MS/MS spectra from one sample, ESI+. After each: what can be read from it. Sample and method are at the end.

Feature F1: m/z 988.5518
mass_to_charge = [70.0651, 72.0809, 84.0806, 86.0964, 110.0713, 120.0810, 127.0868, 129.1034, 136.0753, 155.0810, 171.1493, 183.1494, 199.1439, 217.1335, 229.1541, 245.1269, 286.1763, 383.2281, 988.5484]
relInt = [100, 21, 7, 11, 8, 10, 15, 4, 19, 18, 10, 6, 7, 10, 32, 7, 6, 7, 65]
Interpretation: C51H74N9O11+; most likely C51H73N9O11 as [M+H]+. No structure assigned. Class: Carboxylic acids and derivatives. (p = 0.90). Observed at 4.9 min.
Fragment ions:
  70.0651 C4H8N+
  72.0809 C4H10N+
  84.0806 C5H10N+
  86.0964 C5H12N+
  110.0713 C5H8N3+
  120.0810 C8H10N+
  127.0868 C6H11N2O+
  136.0753 C8H10NO+
  155.0810 C7H11N2O2+
  171.1493 C9H19N2O+
  183.1494 C10H19N2O+
  199.1439 C10H19N2O2+
  217.1335 C13H17N2O+
  229.1541 C11H21N2O3+
  286.1763 C13H24N3O4+
  988.5484 C51H74N9O11+ (precursor)

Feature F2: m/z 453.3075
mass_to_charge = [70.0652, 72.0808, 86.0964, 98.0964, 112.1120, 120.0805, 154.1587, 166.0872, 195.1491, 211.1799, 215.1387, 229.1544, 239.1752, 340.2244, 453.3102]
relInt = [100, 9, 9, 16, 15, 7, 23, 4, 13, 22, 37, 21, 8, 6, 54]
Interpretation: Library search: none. Formula candidates: C23H41N4O5+ (97% of fragment height). Top candidate: [M+H]+ of C23H40N4O5. Under C23H41N4O5+: peaks explained: 239.1752 C13H23N2O2+, 229.1544 C11H21N2O3+, 215.1387 C10H19N2O3+, 211.1799 C12H23N2O+, 195.1491 C11H19N2O+, 166.0872 C9H12NO2+, 154.1587 C10H20N+, 120.0805 C8H10N+, 112.1120 C7H14N+, 98.0964 C6H12N+, 86.0964 C5H12N+, 72.0808 C4H10N+, 70.0652 C4H8N+. Observed at 4.9 min.

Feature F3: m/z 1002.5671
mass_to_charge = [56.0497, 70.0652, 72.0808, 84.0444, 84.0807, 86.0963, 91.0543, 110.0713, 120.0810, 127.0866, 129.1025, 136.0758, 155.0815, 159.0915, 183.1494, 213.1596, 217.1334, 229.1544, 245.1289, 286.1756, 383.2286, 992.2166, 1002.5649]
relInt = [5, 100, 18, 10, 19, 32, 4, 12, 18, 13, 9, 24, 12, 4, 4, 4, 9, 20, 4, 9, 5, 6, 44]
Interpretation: Ion formula probably C52H76N9O11+. (p = 0.60). Observed at 5.0 min.
Fragment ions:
  56.0497 C3H6N+
  70.0652 C4H8N+
  72.0808 C4H10N+
  84.0444 C4H6NO+
  84.0807 C5H10N+
  86.0963 C5H12N+
  91.0543 C7H7+
  110.0713 C5H8N3+
  120.0810 C8H10N+
  127.0866 C6H11N2O+
  129.1025 C6H13N2O+
  136.0758 C8H10NO+
  155.0815 C7H11N2O2+
  159.0915 C10H11N2+
  183.1494 C10H19N2O+
  213.1596 C11H21N2O2+
  217.1334 C13H17N2O+
  229.1544 C11H21N2O3+
  245.1289 C14H17N2O2+
  286.1756 C13H24N3O4+
  1002.5649 C52H76N9O11+ (precursor)

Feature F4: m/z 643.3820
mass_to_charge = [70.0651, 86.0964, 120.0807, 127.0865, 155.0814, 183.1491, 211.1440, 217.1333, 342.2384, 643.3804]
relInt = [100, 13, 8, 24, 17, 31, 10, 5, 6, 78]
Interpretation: [M+H]+ of C33H50N6O7; a weak lead is CCC(C)C(NC(=O)C1CCCN1C(=O)C(Cc1ccccc1)NC(=O)C1CCCN1C(=O)CN)C(=O)NC(CC(C)C)C(=O)O or something close to it. Class: Polypeptides. (p = 0.51). Observed at 5.0 min.
Fragment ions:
  70.0651 C4H8N+
  86.0964 C5H12N+
  120.0807 C8H10N+
  127.0865 C6H11N2O+
  155.0814 C7H11N2O2+
  183.1491 C10H19N2O+
  211.1440 C11H19N2O2+
  217.1333 C13H17N2O+
  342.2384 C17H32N3O4+
  643.3804 C33H51N6O7+ (precursor)
Structure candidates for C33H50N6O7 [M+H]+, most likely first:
  CCC(C)C(NC(=O)C(NC(=O)C1CCCN1C(=O)C(Cc1ccccc1)NC(=O)C1CCCN1C(=O)CN)C(C)CC)C(=O)O 0.20
  CCC(C)C(NC(=O)C1CCCN1C(=O)C(Cc1ccccc1)NC(=O)C1CCCN1C(=O)CN)C(=O)NC(CC(C)C)C(=O)O 0.08
  not listed 0.72

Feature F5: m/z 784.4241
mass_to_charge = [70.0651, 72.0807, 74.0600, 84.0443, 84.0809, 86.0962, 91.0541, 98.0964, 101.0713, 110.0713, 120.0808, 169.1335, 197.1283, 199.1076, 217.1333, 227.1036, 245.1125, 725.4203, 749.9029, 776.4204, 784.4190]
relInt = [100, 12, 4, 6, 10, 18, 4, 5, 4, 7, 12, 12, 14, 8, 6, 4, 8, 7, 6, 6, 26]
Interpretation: Ion formula probably C39H58N7O10+. The call may need more than this one scan. (p = 0.61). Observed at 4.9 min.
Fragment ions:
  70.0651 C4H8N+
  72.0807 C4H10N+
  74.0600 C3H8NO+
  84.0443 C4H6NO+
  84.0809 C5H10N+
  86.0962 C5H12N+
  91.0541 C7H7+
  98.0964 C6H12N+
  101.0713 C4H9N2O+
  110.0713 C5H8N3+
  120.0808 C8H10N+
  169.1335 C9H17N2O+
  197.1283 C10H17N2O2+
  199.1076 C9H15N2O3+
  217.1333 C13H17N2O+
  227.1036 C11H11N6+
  245.1125 C10H17N2O5+
  725.4203 C38H57N6O8+ (CHNO2 lost)
  784.4190 C39H58N7O10+ (precursor)

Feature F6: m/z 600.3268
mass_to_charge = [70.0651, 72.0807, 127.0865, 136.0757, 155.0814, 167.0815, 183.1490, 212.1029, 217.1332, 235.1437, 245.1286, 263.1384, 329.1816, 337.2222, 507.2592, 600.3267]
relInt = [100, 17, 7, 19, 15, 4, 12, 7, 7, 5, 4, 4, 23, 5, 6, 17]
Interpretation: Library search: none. No formula scored well. By mass alone: 155.0814 C7H11N2O2+, 136.0757 C8H10NO+, 127.0865 C6H11N2O+, 72.0807 C4H10N+, 70.0651 C4H8N+. Observed at 4.9 min.

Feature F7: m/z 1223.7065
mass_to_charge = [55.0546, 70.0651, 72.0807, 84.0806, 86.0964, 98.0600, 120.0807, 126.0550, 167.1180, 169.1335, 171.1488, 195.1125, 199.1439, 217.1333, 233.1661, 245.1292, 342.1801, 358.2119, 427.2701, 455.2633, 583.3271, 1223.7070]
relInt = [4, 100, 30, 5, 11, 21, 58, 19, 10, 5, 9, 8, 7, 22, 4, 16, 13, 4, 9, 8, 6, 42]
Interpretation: Ion formula probably C60H95N12O15+. (p = 0.53). Observed at 5.0 min.
Fragment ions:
  55.0546 C4H7+
  70.0651 C4H8N+
  72.0807 C4H10N+
  84.0806 C5H10N+
  86.0964 C5H12N+
  98.0600 C5H8NO+
  120.0807 C8H10N+
  126.0550 C6H8NO2+
  167.1180 C9H15N2O+
  169.1335 C9H17N2O+
  171.1488 C9H19N2O+
  195.1125 C10H15N2O2+
  199.1439 C10H19N2O2+
  217.1333 C13H17N2O+
  245.1292 C14H17N2O2+
  358.2119 C20H28N3O3+
  1223.7070 C60H95N12O15+ (precursor)

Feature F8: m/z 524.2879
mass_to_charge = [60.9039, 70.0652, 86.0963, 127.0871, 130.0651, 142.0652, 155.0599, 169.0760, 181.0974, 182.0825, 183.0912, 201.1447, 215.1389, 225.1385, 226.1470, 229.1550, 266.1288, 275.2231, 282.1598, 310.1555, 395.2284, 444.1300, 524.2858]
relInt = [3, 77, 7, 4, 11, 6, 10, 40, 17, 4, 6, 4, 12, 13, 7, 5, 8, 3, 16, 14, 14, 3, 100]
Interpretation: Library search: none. No formula scored well. By mass alone: 142.0652 C10H8N+, 130.0651 C9H8N+, 86.0963 C5H12N+, 70.0652 C4H8N+. Observed at 5.1 min.

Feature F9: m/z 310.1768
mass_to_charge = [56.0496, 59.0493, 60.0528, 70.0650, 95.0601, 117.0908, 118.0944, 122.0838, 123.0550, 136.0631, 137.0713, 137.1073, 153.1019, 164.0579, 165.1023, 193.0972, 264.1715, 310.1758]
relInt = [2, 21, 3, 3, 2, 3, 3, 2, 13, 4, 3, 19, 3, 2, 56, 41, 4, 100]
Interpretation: C15H24N3O4+; most likely C15H23N3O4 as [M+H]+. No structure assigned. Class: Carboxylic acids and derivatives. (p = 0.84). Observed at 5.0 min.
Fragment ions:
  56.0496 C3H6N+
  59.0493 C3H7O+
  70.0650 C4H8N+
  95.0601 C5H7N2+
  117.0908 C6H13O2+ (C9H11N3O2 lost)
  123.0550 C6H7N2O+ (C9H17NO3 lost)
  137.0713 C7H9N2O+ (C8H15NO3 lost)
  137.1073 C8H13N2+ (C7H11NO4 lost)
  153.1019 C8H13N2O+ (C7H11NO3 lost)
  165.1023 C9H13N2O+ (C6H11NO3 lost)
  193.0972 C10H13N2O2+ (C5H11NO2 lost)
  264.1715 C14H22N3O2+ (CH2O2 lost)
  310.1758 C15H24N3O4+ (precursor)

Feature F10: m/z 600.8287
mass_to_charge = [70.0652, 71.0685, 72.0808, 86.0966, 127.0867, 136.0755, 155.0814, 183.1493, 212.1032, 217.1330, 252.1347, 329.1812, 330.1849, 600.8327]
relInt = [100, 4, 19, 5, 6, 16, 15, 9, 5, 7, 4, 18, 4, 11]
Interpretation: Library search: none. No formula scored well. By mass alone: 155.0814 C7H11N2O2+, 136.0755 C8H10NO+, 127.0867 C6H11N2O+, 86.0966 C5H12N+, 72.0808 C4H10N+, 70.0652 C4H8N+. Observed at 4.9 min.

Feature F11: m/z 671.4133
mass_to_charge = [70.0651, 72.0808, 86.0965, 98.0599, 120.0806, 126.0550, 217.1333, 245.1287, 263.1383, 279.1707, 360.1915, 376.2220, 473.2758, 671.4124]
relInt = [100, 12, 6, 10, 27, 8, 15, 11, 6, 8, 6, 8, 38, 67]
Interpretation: [M+H]+ of C35H54N6O7; a weak lead is CC(C)CC(NC(=O)C(Cc1ccccc1)NC(=O)C1CCCN1C(=O)C1CCCN1C(=O)C(NC(=O)C(N)C(C)C)C(C)C)C(=O)O or something close to it. (p = 0.60). Observed at 5.0 min.
Fragment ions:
  70.0651 C4H8N+
  72.0808 C4H10N+
  86.0965 C5H12N+
  98.0599 C5H8NO+
  120.0806 C8H10N+
  126.0550 C6H8NO2+
  217.1333 C13H17N2O+
  245.1287 C14H17N2O2+
  263.1383 C14H19N2O3+
  279.1707 C15H23N2O3+
  360.1915 C19H26N3O4+
  376.2220 C20H30N3O4+
  473.2758 C25H37N4O5+ (C10H18N2O2 lost)
  671.4124 C35H55N6O7+ (precursor)
Structure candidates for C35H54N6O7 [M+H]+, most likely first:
  CC(C)CC(NC(=O)C(Cc1ccccc1)NC(=O)C1CCCN1C(=O)C1CCCN1C(=O)C(NC(=O)C(N)C(C)C)C(C)C)C(=O)O 0.60
  CCC(C)C(NC(=O)C(Cc1ccccc1)NC(=O)C1CCCN1C(=O)C1CCCN1C(=O)C(NC(=O)C(N)C(C)C)C(C)C)C(=O)O (in silico) 0.04
  not listed 0.36

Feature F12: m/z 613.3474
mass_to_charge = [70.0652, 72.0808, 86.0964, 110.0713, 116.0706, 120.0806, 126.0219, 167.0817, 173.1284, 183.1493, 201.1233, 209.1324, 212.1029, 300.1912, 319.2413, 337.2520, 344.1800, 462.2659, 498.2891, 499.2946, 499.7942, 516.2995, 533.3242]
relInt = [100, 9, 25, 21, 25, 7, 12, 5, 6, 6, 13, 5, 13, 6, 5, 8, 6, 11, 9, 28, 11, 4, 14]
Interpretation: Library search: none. No formula scored well. By mass alone: 173.1284 C8H17N2O2+, 167.0817 C8H11N2O2+, 120.0806 C8H10N+, 116.0706 C5H10NO2+, 110.0713 C5H8N3+, 86.0964 C5H12N+, 72.0808 C4H10N+, 70.0652 C4H8N+. Observed at 4.9 min.

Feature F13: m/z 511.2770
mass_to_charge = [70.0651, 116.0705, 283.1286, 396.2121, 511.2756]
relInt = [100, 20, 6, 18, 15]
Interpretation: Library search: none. Formula candidates: C24H39N4O8+ (100% of fragment height). By mass alone: 116.0705 C5H10NO2+, 70.0651 C4H8N+. Observed at 4.9 min.

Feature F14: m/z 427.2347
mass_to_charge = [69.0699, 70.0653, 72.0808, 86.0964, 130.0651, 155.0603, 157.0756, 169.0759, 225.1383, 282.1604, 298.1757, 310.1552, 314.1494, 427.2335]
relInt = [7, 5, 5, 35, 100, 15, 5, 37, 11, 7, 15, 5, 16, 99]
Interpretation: Ion formula probably C23H31N4O4+. (p = 0.51). Observed at 5.0 min.
Fragment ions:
  69.0699 C5H9+
  70.0653 C4H8N+
  72.0808 C4H10N+
  86.0964 C5H12N+
  130.0651 C9H8N+
  155.0603 C10H7N2+
  157.0756 C10H9N2+
  169.0759 C11H9N2+
  225.1383 C15H17N2+
  282.1604 C17H20N3O+ (C6H11NO3 lost)
  298.1757 C14H24N3O4+ (C9H7N lost)
  310.1552 C18H20N3O2+ (C5H11NO2 lost)
  314.1494 C17H20N3O3+ (C6H11NO lost)
  427.2335 C23H31N4O4+ (precursor)

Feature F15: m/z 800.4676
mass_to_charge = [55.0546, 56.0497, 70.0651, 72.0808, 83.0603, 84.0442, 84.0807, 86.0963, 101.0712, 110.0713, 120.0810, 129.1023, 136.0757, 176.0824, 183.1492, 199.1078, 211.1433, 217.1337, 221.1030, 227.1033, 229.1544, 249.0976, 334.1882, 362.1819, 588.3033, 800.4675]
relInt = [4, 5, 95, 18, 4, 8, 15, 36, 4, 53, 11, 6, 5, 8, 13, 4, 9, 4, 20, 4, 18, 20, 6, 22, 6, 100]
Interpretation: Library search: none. No formula scored well. By mass alone: 136.0757 C8H10NO+, 129.1023 C6H13N2O+, 120.0810 C8H10N+, 110.0713 C5H8N3+, 86.0963 C5H12N+, 84.0807 C5H10N+, 84.0442 C4H6NO+, 72.0808 C4H10N+, 70.0651 C4H8N+, 56.0497 C3H6N+. Observed at 5.0 min.

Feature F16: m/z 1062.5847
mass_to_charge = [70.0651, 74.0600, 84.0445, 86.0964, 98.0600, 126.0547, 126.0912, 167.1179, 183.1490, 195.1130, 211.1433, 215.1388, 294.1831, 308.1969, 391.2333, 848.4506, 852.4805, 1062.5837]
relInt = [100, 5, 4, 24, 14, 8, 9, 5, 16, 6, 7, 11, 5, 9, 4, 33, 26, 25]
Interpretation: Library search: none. No formula scored well. By mass alone: 167.1179 C9H15N2O+, 126.0912 C7H12NO+, 126.0547 C6H8NO2+, 98.0600 C5H8NO+, 86.0964 C5H12N+, 70.0651 C4H8N+. Observed at 4.9 min.

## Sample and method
Sample origin: Pseudomonas aeruginosa
MS platform: Q Exactive
Study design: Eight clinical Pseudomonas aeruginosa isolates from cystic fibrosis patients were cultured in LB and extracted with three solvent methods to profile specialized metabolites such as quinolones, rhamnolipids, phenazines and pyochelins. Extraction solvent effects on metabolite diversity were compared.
This injection: material: culture; health: cystic fibrosis clinical isolate; strain: isolate VVP8; extract: ethyl acetate then methanol; medium: Lysogeny Broth (LB)
Study: P aeruginosa specialized metabolome
Keywords: cystic fibrosis, pseudomonas
Accession: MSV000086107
